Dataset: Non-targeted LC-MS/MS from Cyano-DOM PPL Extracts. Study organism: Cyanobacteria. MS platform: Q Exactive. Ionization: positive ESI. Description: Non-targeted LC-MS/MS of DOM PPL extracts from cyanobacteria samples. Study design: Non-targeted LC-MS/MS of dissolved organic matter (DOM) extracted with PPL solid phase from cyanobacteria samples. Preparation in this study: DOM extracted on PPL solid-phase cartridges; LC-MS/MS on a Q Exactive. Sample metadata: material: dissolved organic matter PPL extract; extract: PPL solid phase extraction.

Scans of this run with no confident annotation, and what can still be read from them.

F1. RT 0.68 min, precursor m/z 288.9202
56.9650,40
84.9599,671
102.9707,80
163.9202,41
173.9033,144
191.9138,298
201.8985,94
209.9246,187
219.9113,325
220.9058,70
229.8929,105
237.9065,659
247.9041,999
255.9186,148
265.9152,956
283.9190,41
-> Reads as inorganic or metal-containing ion. Estimated probability 0.65.

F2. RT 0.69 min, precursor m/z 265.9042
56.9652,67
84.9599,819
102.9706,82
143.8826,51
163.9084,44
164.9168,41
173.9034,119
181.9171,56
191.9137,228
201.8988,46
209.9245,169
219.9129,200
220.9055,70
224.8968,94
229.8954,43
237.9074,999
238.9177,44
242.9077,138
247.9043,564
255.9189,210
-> Reads as inorganic or metal-containing ion. Estimated probability 0.65.

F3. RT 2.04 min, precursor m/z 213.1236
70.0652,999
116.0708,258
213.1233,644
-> [M+H]+ of C10H16N2O3; probably Pro-Pro, O=C(O)C1CCCN1C(=O)C1CCCN1 or a near isomer. Likely class: Carboxylic acids and derivatives. Estimated probability 0.74.
Structure candidates for C10H16N2O3 [M+H]+, most likely first: Pro-Pro, O=C(O)C1CCCN1C(=O)C1CCCN1 (0.74); not listed (0.26)
